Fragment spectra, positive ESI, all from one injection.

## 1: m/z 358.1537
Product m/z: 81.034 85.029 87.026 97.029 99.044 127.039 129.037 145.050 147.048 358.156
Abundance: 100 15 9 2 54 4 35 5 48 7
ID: Low-mass fragments fit 99.044 C5H7O2+, 85.029 C4H5O2+, 81.034 C5H5O+. Formula candidates: C13H28NO8S+ 0.48. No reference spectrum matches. RT = 1.6 min

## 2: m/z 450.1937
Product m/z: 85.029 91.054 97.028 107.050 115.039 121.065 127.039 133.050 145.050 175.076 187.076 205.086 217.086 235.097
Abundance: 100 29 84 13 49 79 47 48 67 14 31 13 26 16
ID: Low-mass fragments fit 133.050 C5H9O4+, 121.065 C8H9O+, 115.039 C5H7O3+, 97.028 C5H5O2+, 85.029 C4H5O2+. Formula candidates: C26H28NO6+ 0.17. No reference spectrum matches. RT = 1.6 min

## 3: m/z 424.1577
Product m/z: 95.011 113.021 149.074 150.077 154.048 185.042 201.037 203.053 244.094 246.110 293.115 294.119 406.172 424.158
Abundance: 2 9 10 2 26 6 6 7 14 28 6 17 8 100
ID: Precursor loses C6H12O6 to 244.094. Formula: undetermined. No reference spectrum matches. RT = 2.0 min

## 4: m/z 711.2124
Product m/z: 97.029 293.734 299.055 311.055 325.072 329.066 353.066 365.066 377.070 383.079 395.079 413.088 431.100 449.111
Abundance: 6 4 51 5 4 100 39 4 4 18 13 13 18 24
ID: C32H39O18+; most likely C32H38O18 as [M+H]+. No structure assigned. (p = 0.90). RT = 2.4 min

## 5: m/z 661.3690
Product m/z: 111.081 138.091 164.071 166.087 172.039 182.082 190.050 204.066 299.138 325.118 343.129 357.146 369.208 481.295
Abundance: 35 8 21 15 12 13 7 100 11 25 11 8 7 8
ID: Low-mass fragments fit 138.091 C8H12NO+, 111.081 C7H11O+. Formula: undetermined. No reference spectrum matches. RT = 3.2 min

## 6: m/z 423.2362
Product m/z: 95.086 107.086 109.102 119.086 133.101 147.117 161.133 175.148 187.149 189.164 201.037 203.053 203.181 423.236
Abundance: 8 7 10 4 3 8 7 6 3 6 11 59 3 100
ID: C21H36NaO7+; most likely C21H36O7 as [M+Na]+. No structure assigned. This scan alone may not settle the call. (p = 0.92). RT = 3.3 min

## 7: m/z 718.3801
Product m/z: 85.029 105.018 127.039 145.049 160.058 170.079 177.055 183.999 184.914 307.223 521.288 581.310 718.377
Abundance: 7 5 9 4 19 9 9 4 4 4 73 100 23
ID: Low-mass fragments fit 127.039 C6H7O3+, 85.029 C4H5O2+. Formula: undetermined. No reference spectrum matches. RT = 3.4 min

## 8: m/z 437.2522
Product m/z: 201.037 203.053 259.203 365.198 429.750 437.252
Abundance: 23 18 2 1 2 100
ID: Tentative composition C22H38NaO7+. (p = 0.88). RT = 3.9 min

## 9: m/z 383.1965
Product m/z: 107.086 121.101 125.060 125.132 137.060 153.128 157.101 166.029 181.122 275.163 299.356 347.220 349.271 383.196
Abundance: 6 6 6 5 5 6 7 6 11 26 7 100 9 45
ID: Precursor loses HCl to 347.220. Low-mass fragments fit 157.101 C12H13+, 153.128 C10H17O+, 125.060 C7H9O2+, 121.101 C9H13+, 107.086 C8H11+. Formula: undetermined. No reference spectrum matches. RT = 5.2 min

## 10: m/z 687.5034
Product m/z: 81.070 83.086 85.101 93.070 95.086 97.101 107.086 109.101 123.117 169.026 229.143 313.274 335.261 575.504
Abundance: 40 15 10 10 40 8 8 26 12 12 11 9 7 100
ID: Low-mass fragments fit 123.117 C9H15+, 109.101 C8H13+, 95.086 C7H11+, 83.086 C6H11+, 81.070 C6H9+. Formula: undetermined. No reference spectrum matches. RT = 5.4 min

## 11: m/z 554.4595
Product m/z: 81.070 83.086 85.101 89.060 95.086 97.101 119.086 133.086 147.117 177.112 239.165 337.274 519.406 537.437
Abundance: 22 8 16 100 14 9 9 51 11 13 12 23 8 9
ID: Low-mass fragments fit 133.086 C6H13O3+, 95.086 C7H11+, 89.060 C4H9O2+, 85.101 C6H13+, 81.070 C6H9+. Often a marker: 133.086 (polyethylene glycol unit), 89.060 (polyethylene glycol unit); isomers are possible. Formula: undetermined. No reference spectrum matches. RT = 5.8 min

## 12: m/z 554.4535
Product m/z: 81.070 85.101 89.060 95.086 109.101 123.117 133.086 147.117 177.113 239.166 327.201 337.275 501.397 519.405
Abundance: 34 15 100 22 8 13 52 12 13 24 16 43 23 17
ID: Low-mass fragments fit 133.086 C6H13O3+, 95.086 C7H11+, 89.060 C4H9O2+, 85.101 C6H13+, 81.070 C6H9+. Often a marker: 133.086 (polyethylene glycol unit), 89.060 (polyethylene glycol unit); isomers are possible. Formula: undetermined. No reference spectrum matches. RT = 5.8 min

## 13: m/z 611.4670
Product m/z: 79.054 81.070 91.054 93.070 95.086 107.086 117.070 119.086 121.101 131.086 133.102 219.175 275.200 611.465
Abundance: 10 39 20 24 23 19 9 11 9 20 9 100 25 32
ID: Tentative composition C39H63O5+. (p = 0.53). RT = 6.2 min

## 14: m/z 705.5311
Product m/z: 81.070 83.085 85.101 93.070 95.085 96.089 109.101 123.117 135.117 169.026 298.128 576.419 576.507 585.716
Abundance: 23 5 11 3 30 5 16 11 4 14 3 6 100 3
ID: Low-mass fragments fit 123.117 C9H15+, 109.101 C8H13+, 95.085 C7H11+, 85.101 C6H13+, 81.070 C6H9+. Formula: undetermined. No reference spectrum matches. RT = 7.4 min

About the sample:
Organism or sample type: Cucumis melo
Instrument: Q Exactive
Material: stem 5
Treatment: Bacillus FZB42
Title: bacterized plants
Tags: Bacterized plants
